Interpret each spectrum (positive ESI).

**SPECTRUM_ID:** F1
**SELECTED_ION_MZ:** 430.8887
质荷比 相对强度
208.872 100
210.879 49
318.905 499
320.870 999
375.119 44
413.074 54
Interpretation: Reads as inorganic or metal-containing ion. A better scan would help confirm this. (p = 0.78). tR 16.0 min.

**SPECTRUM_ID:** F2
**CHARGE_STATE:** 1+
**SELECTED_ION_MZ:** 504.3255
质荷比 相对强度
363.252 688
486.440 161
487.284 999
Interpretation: Best ion formula, uncertain: C29H47NO4P+. A better scan would help confirm this. tR 16.1 min.

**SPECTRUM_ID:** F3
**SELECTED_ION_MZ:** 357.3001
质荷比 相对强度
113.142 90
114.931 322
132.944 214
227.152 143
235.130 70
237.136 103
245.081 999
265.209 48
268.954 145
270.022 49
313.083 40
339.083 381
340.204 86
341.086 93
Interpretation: Best ion formula, uncertain: C21H41O4+. A better scan would help confirm this. Some main peaks are unassigned, so the spectrum may be mixed. tR 16.1 min.

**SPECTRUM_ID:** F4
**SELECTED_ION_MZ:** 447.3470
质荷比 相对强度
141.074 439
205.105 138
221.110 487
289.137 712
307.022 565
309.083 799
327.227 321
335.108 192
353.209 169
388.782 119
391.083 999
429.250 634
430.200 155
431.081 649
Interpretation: Best ion formula, uncertain: C28H47O4+. Some main peaks are unassigned, so the spectrum may be mixed. tR 16.3 min.

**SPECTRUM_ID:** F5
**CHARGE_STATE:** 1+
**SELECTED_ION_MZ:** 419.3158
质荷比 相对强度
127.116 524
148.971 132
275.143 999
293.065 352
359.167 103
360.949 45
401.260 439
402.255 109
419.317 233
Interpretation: Best ion formula, uncertain: C26H43O4+. A better scan would help confirm this. Some main peaks are unassigned, so the spectrum may be mixed. tR 16.5 min.

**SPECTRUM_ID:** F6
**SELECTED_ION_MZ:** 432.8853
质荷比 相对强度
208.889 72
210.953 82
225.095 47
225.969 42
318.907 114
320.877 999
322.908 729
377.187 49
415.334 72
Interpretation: Reads as inorganic or metal-containing ion. A better scan would help confirm this. (p = 0.78). tR 16.6 min.

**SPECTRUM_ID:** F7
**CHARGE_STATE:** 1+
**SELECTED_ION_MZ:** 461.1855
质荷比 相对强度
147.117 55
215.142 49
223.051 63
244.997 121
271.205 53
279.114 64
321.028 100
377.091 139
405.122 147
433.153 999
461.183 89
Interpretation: Best ion formula, uncertain: C21H35O7P2+. This ion alone may not settle the call. (p = 0.72). tR 16.6 min.
Fragment ions: 461.183 C21H35O7P2+ precursor; 433.153 C19H31O7P2+ (loss of C2H4); 405.122 C17H27O7P2+ (loss of C4H8); 377.091 C15H23O7P2+ (loss of C6H12); 321.028 C11H15O7P2+; 279.114 C15H20O3P+; 271.205 C19H27O+; 244.997 C5H11O7P2+; 223.051 C11H12O3P+; 215.142 C15H19O+; 147.117 C11H15+

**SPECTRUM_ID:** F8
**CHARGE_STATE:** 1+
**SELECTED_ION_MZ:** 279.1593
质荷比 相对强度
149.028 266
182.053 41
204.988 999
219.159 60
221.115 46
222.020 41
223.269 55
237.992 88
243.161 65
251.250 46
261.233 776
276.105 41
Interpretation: Composition C16H23O4+; not identified further. A better scan would help confirm this. Some main peaks are unassigned, so the spectrum may be mixed. tR 16.7 min.

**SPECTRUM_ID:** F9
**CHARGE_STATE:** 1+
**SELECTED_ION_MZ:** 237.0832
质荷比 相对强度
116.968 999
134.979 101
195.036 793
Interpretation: Reads as calcium adduct ion (CaC8H21O3S+). (p = 0.93). tR 16.8 min.

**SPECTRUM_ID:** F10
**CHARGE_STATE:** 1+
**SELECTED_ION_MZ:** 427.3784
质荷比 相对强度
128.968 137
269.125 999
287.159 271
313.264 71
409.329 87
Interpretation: Composition C26H51O4+; not identified further. A better scan would help confirm this. Some main peaks are unassigned, so the spectrum may be mixed. tR 16.9 min.

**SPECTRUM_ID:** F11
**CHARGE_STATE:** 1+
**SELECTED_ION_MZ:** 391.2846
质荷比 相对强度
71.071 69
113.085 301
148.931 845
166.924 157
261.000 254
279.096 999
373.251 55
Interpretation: Best ion formula, uncertain: C24H39O4+. A better scan would help confirm this. Some main peaks are unassigned, so the spectrum may be mixed. tR 17.0 min.

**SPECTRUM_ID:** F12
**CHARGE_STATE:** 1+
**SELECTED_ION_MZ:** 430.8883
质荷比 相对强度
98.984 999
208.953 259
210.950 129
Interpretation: Reads as inorganic or metal-containing ion. (p = 0.80). tR 17.1 min.

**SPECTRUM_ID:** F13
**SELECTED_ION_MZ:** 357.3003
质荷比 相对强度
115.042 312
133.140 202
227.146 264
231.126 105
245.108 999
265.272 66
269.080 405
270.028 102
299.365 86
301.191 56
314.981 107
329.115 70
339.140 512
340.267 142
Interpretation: Best ion formula, uncertain: C21H41O4+. A better scan would help confirm this. Some main peaks are unassigned, so the spectrum may be mixed. tR 17.3 min.

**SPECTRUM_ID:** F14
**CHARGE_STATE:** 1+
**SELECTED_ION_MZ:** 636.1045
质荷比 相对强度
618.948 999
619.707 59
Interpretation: Reads as inorganic or metal-containing ion. (p = 0.65). tR 17.4 min.

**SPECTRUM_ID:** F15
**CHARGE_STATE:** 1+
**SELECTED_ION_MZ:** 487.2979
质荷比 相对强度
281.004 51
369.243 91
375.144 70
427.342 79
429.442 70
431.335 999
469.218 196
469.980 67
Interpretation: Best ion formula, uncertain: C29H44O4P+. A better scan would help confirm this. Some main peaks are unassigned, so the spectrum may be mixed. tR 17.5 min.

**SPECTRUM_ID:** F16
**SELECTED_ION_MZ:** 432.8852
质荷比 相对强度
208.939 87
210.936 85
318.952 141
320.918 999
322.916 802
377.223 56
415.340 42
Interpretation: Reads as inorganic or metal-containing ion. A better scan would help confirm this. (p = 0.78). tR 17.7 min.

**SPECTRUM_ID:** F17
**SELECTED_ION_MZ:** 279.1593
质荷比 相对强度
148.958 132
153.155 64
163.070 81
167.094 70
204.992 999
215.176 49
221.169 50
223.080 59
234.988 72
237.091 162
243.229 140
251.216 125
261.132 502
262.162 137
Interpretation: Composition C16H23O4+; not identified further. A better scan would help confirm this. Some main peaks are unassigned, so the spectrum may be mixed. tR 17.9 min.

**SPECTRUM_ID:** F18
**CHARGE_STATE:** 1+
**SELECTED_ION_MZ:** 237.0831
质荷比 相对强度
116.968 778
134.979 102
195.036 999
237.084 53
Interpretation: Reads as calcium adduct ion (CaC8H21O3S+). (p = 0.93). tR 18.0 min.

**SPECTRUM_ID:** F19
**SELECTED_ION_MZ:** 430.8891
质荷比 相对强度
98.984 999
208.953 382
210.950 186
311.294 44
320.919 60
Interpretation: Reads as inorganic or metal-containing ion. (p = 0.80). tR 18.3 min.

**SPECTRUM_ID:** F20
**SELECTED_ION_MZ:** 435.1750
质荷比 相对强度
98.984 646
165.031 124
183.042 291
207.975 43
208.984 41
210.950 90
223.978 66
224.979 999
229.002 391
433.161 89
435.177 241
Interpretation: No formula scored well. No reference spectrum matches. tR 18.3 min.

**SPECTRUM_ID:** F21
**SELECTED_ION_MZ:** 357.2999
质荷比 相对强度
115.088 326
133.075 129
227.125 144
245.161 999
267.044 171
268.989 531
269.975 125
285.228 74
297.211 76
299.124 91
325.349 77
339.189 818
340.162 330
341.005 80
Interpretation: Best ion formula, uncertain: C21H41O4+. A better scan would help confirm this. Some main peaks are unassigned, so the spectrum may be mixed. tR 18.4 min.

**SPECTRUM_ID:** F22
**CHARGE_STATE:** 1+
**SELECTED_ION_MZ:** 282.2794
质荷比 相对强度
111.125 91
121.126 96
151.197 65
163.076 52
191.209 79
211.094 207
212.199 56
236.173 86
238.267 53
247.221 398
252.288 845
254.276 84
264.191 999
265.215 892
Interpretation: Best ion formula, uncertain: C18H36NO+. tR 18.5 min.

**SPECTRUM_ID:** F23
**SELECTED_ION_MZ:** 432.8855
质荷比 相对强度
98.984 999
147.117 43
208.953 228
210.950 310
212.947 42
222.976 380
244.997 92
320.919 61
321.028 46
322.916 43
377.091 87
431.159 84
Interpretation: Reads as inorganic or metal-containing ion. (p = 0.80). tR 18.8 min.

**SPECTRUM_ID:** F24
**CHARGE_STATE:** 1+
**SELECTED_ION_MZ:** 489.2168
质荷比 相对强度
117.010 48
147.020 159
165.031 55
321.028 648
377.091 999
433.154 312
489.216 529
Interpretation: Losses from the precursor: C4H8 to 433.154. Candidate ion formulas, none certain: C23H39O7P2+ (100% of fragment height). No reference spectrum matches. tR 18.9 min.

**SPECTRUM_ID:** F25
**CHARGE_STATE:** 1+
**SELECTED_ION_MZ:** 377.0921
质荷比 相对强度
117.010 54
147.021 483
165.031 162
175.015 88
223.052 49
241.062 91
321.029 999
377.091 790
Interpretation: Reads as metal adduct ion. (p = 0.66). tR 19.1 min.

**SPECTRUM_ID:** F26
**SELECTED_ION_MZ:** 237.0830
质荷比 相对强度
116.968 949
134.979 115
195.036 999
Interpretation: Reads as calcium adduct ion (CaC8H21O3S+). (p = 0.93). tR 19.3 min.

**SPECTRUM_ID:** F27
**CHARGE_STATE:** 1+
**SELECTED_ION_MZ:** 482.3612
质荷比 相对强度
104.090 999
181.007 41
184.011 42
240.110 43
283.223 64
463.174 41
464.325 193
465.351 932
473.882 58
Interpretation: Composition C24H53NO6P+; not identified further. A better scan would help confirm this. tR 19.6 min.

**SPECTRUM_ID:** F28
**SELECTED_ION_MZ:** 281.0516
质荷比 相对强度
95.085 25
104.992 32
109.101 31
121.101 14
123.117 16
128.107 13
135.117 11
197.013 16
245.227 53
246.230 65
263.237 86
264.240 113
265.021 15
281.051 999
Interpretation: No formula scored well. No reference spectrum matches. tR 19.6 min.

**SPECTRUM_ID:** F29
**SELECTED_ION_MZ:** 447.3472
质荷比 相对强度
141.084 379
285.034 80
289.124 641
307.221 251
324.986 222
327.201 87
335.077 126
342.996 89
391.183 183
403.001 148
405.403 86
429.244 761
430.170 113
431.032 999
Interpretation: Best ion formula, uncertain: C28H47O4+. Some main peaks are unassigned, so the spectrum may be mixed. tR 19.7 min.

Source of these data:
Organism or sample type: Homo sapiens
MS platform: LTQ Orbitrap Velos
Preparation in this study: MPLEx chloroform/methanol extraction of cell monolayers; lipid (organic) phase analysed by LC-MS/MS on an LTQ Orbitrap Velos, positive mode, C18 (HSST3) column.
Sample: time: 0 h; strain: Calu-3; material: cultured lung cells, lipid extract; extract: MPLEx chloroform/methanol, organic phase (lipids); treatment: mock infection; method: lipidomics LC-MS/MS, positive mode, C18 column, LTQ Orbitrap Velos
Data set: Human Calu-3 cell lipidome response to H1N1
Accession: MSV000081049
